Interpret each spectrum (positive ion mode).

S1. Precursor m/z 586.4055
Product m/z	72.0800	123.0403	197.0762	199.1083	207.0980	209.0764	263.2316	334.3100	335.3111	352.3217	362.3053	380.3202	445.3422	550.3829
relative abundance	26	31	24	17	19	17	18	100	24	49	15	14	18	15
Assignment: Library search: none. Formula: undetermined. Losses from the precursor: 2 H2O to 550.3829. By mass alone: 72.0800 C4H10N+. RT 298 s.

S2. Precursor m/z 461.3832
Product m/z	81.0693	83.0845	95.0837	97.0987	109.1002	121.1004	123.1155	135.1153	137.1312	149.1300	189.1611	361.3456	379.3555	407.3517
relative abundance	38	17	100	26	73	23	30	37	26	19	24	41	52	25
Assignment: Ion C26H53O6+, likely [M+H]+ of C26H52O6; structure open. A better scan would help confirm this. RT 298 s.
Peak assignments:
  81.0693 C6H9+
  83.0845 C6H11+
  109.1002 C8H13+
  121.1004 C9H13+
  123.1155 C9H15+
  135.1153 C10H15+
  137.1312 C10H17+
  361.3456 C25H45O+
  379.3555 C25H47O2+ loss of CH6O4
  407.3517 C26H47O3+ loss of 3 H2O
Ranked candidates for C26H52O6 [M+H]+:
  2,16,17,21-tetrahydroxyhexacosanoic acid, CCCCCC(O)CCCC(O)C(O)CCCCCCCCCCCCCC(O)C(=O)O 9%
  [1,2,2,3,3-pentakis(hydroxymethyl)cycloicosyl]methanol, OCC1(CO)CCCCCCCCCCCCCCCCCC(CO)(CO)C1(CO)CO 3%
  something else 88%

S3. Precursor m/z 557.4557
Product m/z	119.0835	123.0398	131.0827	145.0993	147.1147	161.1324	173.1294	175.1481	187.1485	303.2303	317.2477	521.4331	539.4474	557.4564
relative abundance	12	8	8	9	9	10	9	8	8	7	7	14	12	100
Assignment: Best ion formula, uncertain: C36H61O4+. A better scan would help confirm this. RT 304 s.

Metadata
Sample origin: Talaromyces pinophilus
Instrument: impact HD
Preparation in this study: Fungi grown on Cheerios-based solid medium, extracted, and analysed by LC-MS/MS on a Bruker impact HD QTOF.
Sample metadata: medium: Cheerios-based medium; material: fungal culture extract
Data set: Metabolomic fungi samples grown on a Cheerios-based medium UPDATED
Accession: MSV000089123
